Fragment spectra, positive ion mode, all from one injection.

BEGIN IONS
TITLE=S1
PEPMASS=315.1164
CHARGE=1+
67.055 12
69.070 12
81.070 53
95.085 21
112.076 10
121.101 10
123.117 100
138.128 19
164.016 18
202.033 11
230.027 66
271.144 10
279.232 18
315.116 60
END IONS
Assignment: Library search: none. Candidate ion formulas, none certain: C17H19N2O2S+ (85% of fragment height); C11H20N2NaO7+ (76% of fragment height). Small ions: 123.117 C9H15+, 121.101 C9H13+, 112.076 C6H10NO+, 95.085 C7H11+, 81.070 C6H9+, 69.070 C5H9+, 67.055 C5H7+. RT 4.0 min.

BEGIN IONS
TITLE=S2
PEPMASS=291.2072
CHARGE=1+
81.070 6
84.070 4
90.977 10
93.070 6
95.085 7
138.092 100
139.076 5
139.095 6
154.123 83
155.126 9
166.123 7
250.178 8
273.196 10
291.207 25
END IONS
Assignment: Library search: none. Candidate ion formulas, none certain: C17H27N2O2+ (70% of fragment height). If right, neutral C17H26N2O2, [M+H]+. Under C17H27N2O2+: peaks explained: 273.196 C17H25N2O+, 166.123 C10H16NO+, 154.123 C9H16NO+, 139.076 C8H11O2+, 138.092 C8H12NO+, 95.085 C7H11+, 93.070 C7H9+, 81.070 C6H9+. Precursor loses H2O to 273.196. RT 4.1 min.

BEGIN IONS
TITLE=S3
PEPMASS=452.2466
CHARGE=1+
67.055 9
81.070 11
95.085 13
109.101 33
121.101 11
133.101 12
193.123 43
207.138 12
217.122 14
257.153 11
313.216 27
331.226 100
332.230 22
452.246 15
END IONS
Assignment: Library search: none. No formula scored well. Small ions: 133.101 C10H13+, 121.101 C9H13+, 109.101 C8H13+, 95.085 C7H11+, 81.070 C6H9+, 67.055 C5H7+. RT 4.2 min.

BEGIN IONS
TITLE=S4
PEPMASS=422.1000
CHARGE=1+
95.085 4
114.091 4
119.049 11 C8H7O+
120.053 7
130.065 5 C9H8N+
258.032 7 C14H9ClNO2+
286.026 100 C15H9ClNO3+
287.030 16
288.023 15
318.052 23 C16H13ClNO4+
319.056 3
346.084 10 C18H17ClNO4+ (*Cc1nc(C)c(C(=O)OC)c(-c2ccccc2Cl)c1C(=O)OCC)
376.059 5 C18H15ClNO6+ (C2H6O lost)
422.100 16 C20H21ClNO7+ precursor
END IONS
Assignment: [M+H]+ of C20H20ClNO7, probably O-Des[2-aminoethyl]-O-carboxymethyl dehydroamlodipine, CCOC(=O)c1c(COCC(=O)O)nc(C)c(C(=O)OC)c1-c1ccccc1Cl. Estimated probability 0.90. RT 4.3 min.
Possible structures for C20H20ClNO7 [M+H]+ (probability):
- O-Des[2-aminoethyl]-O-carboxymethyl dehydroamlodipine, CCOC(=O)c1c(COCC(=O)O)nc(C)c(C(=O)OC)c1-c1ccccc1Cl 0.90
- something else 0.10

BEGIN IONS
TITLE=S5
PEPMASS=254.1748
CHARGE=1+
69.070 3
93.070 2
95.085 3
109.101 2
119.086 2
121.101 3
135.117 2
137.096 4
159.117 2
180.138 100 C11H18NO+ (C3H6O2 lost)
181.142 11
195.138 2
208.133 11 C12H18NO2+ (C2H6O lost)
254.175 13 C14H24NO3+ precursor
END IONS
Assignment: Ion C14H24NO3+, likely [M+H]+ of C14H23NO3; structure open. Estimated probability 0.88. RT 4.4 min.

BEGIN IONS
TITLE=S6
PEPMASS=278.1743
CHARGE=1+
80.948 32
81.070 13 C6H9+
90.977 9
93.070 7 C7H9+
95.085 15 C7H11+
109.101 7 C8H13+
113.096 8 C7H13O+
120.081 100 C8H10N+
121.084 13
121.102 7 C9H13+
137.060 22 C8H9O2+
149.023 13 C8H5O3+
166.086 57 C9H12NO2+
167.090 8
END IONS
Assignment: Tentatively Phe-C7:0, CCCCCCC(=O)NC(Cc1ccccc1)C(=O)O (C16H23NO3, [M+H]+). Class: Carboxylic acids and derivatives. Estimated probability 0.60. RT 4.4 min.
Possible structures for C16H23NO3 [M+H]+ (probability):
- Phe-C7:0, CCCCCCC(=O)NC(Cc1ccccc1)C(=O)O 0.60
- something else 0.40

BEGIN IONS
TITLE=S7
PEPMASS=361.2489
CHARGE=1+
81.070 3
90.977 33
95.086 3
109.101 4
137.096 2
158.964 18
166.123 27 C10H16NO+
180.138 3
208.133 100 C12H18NO2+
209.137 12
226.952 6
301.144 5
343.239 6 C21H31N2O2+ (H2O lost)
361.249 64 C21H33N2O3+ precursor
END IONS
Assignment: Tentative composition C21H33N2O3+. Estimated probability 0.81. RT 4.5 min.
Possible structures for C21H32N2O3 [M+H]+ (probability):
- O=C(CN1CC2(CCCCC2)CC1=O)CN1CC2(CCCCC2)CC1=O (in silico) 0.13
- something else 0.87

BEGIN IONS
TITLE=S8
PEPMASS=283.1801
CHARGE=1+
69.070 3
80.948 5
93.070 2
95.085 2
97.065 2
109.101 3
119.049 2
121.101 2
130.065 76 C9H8N+
131.069 6
138.128 7 C9H16N+
154.123 11 C9H16NO+
166.123 100 C10H16NO+
167.126 8
END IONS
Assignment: Ion C18H23N2O+, likely [M+H]+ of C18H22N2O; structure open. Estimated probability 0.83. RT 4.5 min.

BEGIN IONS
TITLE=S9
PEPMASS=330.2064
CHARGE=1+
69.070 7 C5H9+
81.070 7 C6H9+
85.101 7 C6H13+
86.096 16 C5H12N+
95.085 9 C7H11+
107.086 7 C8H11+
109.101 6 C8H13+
112.076 9 C6H10NO+
119.049 19 C8H7O+
121.101 9 C9H13+
123.044 8 C7H7O2+
149.060 9 C9H9O2+
295.227 9
330.206 100 C20H28NO3+ precursor
END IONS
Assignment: Tentative composition C20H28NO3+. Estimated probability 0.72. RT 4.5 min.

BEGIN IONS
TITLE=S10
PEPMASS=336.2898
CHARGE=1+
60.045 42 C2H6NO+
81.070 10 C6H9+
83.049 45 C5H7O+
91.887 8
95.086 9 C7H11+
100.076 12 C5H10NO+
121.101 11 C9H13+
123.080 10 C8H11O+
142.123 20 C8H16NO+
154.123 15 C9H16NO+
163.075 34 C10H11O2+
236.238 7 C16H30N+
278.248 21 C18H32NO+ (C3H6O lost)
336.290 100 C21H38NO2+ precursor
END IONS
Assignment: Composition C21H38NO2+; not identified further. This scan alone may not settle the call. Estimated probability 0.94. RT 4.6 min.

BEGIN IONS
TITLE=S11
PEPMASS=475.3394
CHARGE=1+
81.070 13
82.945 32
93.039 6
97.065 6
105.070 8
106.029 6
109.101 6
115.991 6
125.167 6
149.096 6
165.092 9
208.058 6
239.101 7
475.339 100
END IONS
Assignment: Tentative composition C27H48NaO5+. Another ion of the same compound would help confirm this. RT 4.6 min.

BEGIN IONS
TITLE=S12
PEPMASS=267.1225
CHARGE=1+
57.070 10 C4H9+
67.055 11 C5H7+
69.070 17 C5H9+
81.070 9 C6H9+
83.086 16 C6H11+
93.070 12 C7H9+
95.049 10 C6H7O+
95.085 9 C7H11+
109.101 9 C8H13+
113.060 12 C6H9O2+
119.049 100 C8H7O+
121.065 11 C8H9O+
121.101 10 C9H13+
251.201 9
END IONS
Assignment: Ion C14H19O5+, likely [M+H]+ of C14H18O5; structure open. Estimated probability 0.74. RT 4.6 min.

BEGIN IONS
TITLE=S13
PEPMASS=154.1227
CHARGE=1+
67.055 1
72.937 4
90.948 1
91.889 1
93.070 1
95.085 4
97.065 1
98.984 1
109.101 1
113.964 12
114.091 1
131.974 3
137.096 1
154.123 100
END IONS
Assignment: Reads as inorganic or metal-containing ion. Estimated probability 0.80. RT 5.3 min.

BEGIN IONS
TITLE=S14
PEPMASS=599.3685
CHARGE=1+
89.060 13
91.890 6
109.101 5 C8H13+
133.086 6
135.117 5 C10H15+
149.126 5
162.055 75 C9H8NO2+
163.058 8
190.050 34 C10H8NO3+
208.061 100 C10H10NO4+
209.064 14
253.198 5
357.279 6 C24H37O2+
382.125 4
END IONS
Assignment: Tentative composition C34H51N2O7+. Estimated probability 0.64. RT 5.4 min.

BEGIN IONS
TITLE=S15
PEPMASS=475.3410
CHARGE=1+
81.070 19 C6H9+
82.945 10
90.977 17
95.085 11 C7H11+
105.070 18 C8H9+
109.101 12 C8H13+
151.076 11 C9H11O2+
165.091 100 C10H13O2+
177.091 11 C11H13O2+
191.107 11 C12H15O2+
205.123 22 C13H17O2+
219.034 10
341.207 21
439.319 16
END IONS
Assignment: Ion C29H47O5+, likely [M+H]+ of C29H46O5; structure open. Class: Prenol lipids. Estimated probability 0.72. RT 5.4 min.

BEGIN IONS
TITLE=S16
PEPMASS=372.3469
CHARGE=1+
57.070 1
71.086 2
83.086 1
90.091 1
90.977 7
95.085 1
158.964 1
283.263 100 C18H35O2+ (C4H11NO lost)
284.266 22
285.269 1
372.347 32 C22H46NO3+ precursor
END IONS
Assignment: Likely 2-hexadecanoyloxyethyl-(2-hydroxyethyl)-dimethylazanium, CCCCCCCCCCCCCCCC(=O)OCC[N+](C)(C)CCO or a close isomer (C22H46NO3, [M]+). Estimated probability 0.81. RT 5.4 min.
Possible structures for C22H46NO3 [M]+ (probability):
- 2-hexadecanoyloxyethyl-(2-hydroxyethyl)-dimethylazanium, CCCCCCCCCCCCCCCC(=O)OCC[N+](C)(C)CCO 0.81
- something else 0.19

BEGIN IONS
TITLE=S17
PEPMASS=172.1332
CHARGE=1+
72.045 8 C3H6NO+
95.085 12 C7H11+ (C2H7NO2 lost)
100.112 100 C6H14N+ (C3H4O2 lost)
101.115 11
119.086 9 C9H11+ (2 H2O + NH3 lost)
122.019 16
128.144 27 C8H18N+ (CO2 lost)
132.004 10
137.096 35 C9H13O+ (H2O + NH3 lost)
148.977 9
150.014 21
154.123 89 C9H16NO+ (H2O lost)
155.126 9
172.133 45 C9H18NO2+ precursor
END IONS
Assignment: [M+H]+ of C9H17NO2, probably gabapentin, NCC1(CC(=O)O)CCCCC1. Estimated probability 0.88. RT 5.5 min.
Possible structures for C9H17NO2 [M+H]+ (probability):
- gabapentin, NCC1(CC(=O)O)CCCCC1 0.88
- something else 0.12

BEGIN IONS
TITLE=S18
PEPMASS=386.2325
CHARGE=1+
86.096 11 C5H12N+
95.086 15 C7H11+
97.065 15 C6H9O+
105.070 100 C8H9+
106.073 12
119.049 56 C8H7O+
123.081 9 C8H11O+
163.075 10 C10H11O2+
177.091 10 C11H13O2+
197.081 16 C10H13O4+
233.117 12 C14H17O3+
297.279 48
298.282 9
324.848 9
END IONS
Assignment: Tentative composition C23H32NO4+. Estimated probability 0.59. RT 5.6 min.

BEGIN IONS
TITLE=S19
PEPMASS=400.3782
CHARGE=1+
57.070 4 C4H9+
71.086 3
72.081 4
81.070 3
95.086 4 C7H11+
109.101 3
118.086 3
149.133 2
151.076 3
299.141 8
311.294 100 C20H39O2+ (C4H11NO lost)
312.298 24
355.203 3
400.378 20 C24H50NO3+ precursor
END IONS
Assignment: [M]+ of C24H50NO3; a weak lead is 2-hydroxyethyl-dimethyl-(2-octadecanoyloxyethyl)azanium, CCCCCCCCCCCCCCCCCC(=O)OCC[N+](C)(C)CCO or something close to it. Estimated probability 0.55. RT 5.8 min.
Possible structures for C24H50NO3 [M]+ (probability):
- 2-hydroxyethyl-dimethyl-(2-octadecanoyloxyethyl)azanium, CCCCCCCCCCCCCCCCCC(=O)OCC[N+](C)(C)CCO 0.55
- something else 0.45

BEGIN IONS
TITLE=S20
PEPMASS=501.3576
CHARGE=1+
81.070 5 C6H9+
85.101 6 C6H13+
87.044 4 C4H7O2+
89.060 23
91.889 5
95.086 6 C7H11+
109.101 6 C8H13+
125.972 4
133.086 7
165.091 5 C10H13O2+
177.981 4
350.403 4
440.197 5
501.356 100 C31H49O5+ precursor
END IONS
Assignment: Tentative composition C31H49O5+. Estimated probability 0.81. RT 6.0 min.

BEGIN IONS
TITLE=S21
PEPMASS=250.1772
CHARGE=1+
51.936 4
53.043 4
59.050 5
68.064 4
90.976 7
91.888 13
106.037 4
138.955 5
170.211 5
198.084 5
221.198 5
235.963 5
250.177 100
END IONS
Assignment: Tentative composition C13H25NNaO2+. Another ion of the same compound would help confirm this. RT 6.1 min.

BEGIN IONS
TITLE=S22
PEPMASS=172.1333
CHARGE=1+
60.045 4 C2H6NO+
72.045 8 C3H6NO+
72.081 5 C4H10N+
89.071 6
92.037 4
95.085 5 C7H11+ (C2H7NO2 lost)
100.112 100 C6H14N+ (C3H4O2 lost)
101.115 5
109.101 5 C8H13+ (CH5NO2 lost)
128.144 30 C8H18N+ (CO2 lost)
137.096 17 C9H13O+ (H2O + NH3 lost)
154.123 41 C9H16NO+ (H2O lost)
155.126 5
172.133 23 C9H18NO2+ precursor
END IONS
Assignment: [M+H]+ of C9H17NO2, probably gabapentin, NCC1(CC(=O)O)CCCCC1. Estimated probability 0.87. RT 6.6 min.
Possible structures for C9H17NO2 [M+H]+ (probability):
- gabapentin, NCC1(CC(=O)O)CCCCC1 0.87
- something else 0.13

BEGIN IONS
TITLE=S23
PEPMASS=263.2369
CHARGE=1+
67.055 56 C5H7+
81.070 94 C6H9+
93.070 26 C7H9+
95.085 86 C7H11+
107.086 26 C8H11+
109.101 70 C8H13+
121.101 31 C9H13+
123.117 26 C9H15+
133.101 27 C10H13+
147.117 32 C11H15+
149.133 23 C11H17+
175.148 20 C13H19+ (C5H12O lost)
245.226 64 C18H29+ (H2O lost)
263.237 100 C18H31O+ precursor
END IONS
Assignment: Composition C18H31O+; not identified further. Estimated probability 1.00. RT 6.7 min.

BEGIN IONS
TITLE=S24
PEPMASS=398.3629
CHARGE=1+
57.070 6 C4H9+
69.070 6 C5H9+
81.070 8 C6H9+
83.086 6 C6H11+
95.085 6 C7H11+
97.101 7 C7H13+
109.101 11 C8H13+
121.101 5 C9H13+
123.117 6 C9H15+
252.268 12 C17H34N+
264.268 100 C18H34N+
265.272 25
282.279 7 C18H36NO+
380.352 5 C24H46NO2+ (H2O lost)
END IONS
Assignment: Probably Cer 24:1;O2, C24H47NO3, as [M+H]+. Estimated probability 0.85. RT 6.7 min.

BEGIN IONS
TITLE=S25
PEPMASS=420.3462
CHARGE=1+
57.034 11 C3H5O+
57.070 24 C4H9+
71.086 7 C5H11+
80.948 10
89.060 8
90.977 9
95.086 11 C7H11+
99.044 9 C5H7O2+
123.081 8 C8H11O+
127.112 50 C8H15O+
149.023 10
171.138 100 C10H19O2+
172.141 11
420.344 39 C24H47NNaO3+ precursor
END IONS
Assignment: Tentative composition C24H47NNaO3+. Another ion of the same compound would help confirm this. Estimated probability 0.56. RT 6.7 min.

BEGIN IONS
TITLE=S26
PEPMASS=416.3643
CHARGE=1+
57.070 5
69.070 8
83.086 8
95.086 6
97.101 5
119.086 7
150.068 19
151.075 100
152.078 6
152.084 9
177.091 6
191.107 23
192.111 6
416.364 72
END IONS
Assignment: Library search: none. No formula scored well. Small ions: 151.075 C9H11O2+, 119.086 C9H11+, 97.101 C7H13+, 95.086 C7H11+, 83.086 C6H11+, 69.070 C5H9+, 57.070 C4H9+. RT 6.7 min.

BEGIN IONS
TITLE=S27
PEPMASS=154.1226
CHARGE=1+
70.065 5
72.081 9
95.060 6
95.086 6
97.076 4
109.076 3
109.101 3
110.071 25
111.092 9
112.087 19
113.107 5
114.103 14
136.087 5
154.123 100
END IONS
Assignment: Tentative composition C9H16NO+. RT 6.8 min.

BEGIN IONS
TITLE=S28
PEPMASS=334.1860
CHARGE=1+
57.070 38 C4H9+
59.050 54 C3H7O+
67.054 38 C5H7+
69.070 35 C5H9+
81.070 51 C6H9+
95.085 44 C7H11+
97.065 100 C6H9O+
99.044 33 C5H7O2+
101.060 66 C5H9O2+
109.065 35 C7H9O+
109.101 32 C8H13+
113.060 46 C6H9O2+
115.076 56 C6H11O2+
123.081 43 C8H11O+
END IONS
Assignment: Ion C15H28NO7+, likely [M+NH4]+ of C15H24O7; structure open. Estimated probability 0.76. RT 7.1 min.

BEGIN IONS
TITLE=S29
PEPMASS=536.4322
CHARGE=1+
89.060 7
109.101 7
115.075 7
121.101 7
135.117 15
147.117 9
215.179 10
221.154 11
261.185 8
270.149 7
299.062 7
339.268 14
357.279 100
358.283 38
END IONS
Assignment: Tentative composition C32H58NO5+. This scan alone may not settle the call. Some main peaks are unassigned, so the spectrum may be mixed. RT 7.2 min.

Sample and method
Source: Homo sapiens
Acquired on: Q Exactive
Sample: clinical group: schizophrenia; material: stool; method: positive mode, Q Exactive
Study: Schizophrenia and aging study
Keywords: Metabolomics, Stool, LC/MS
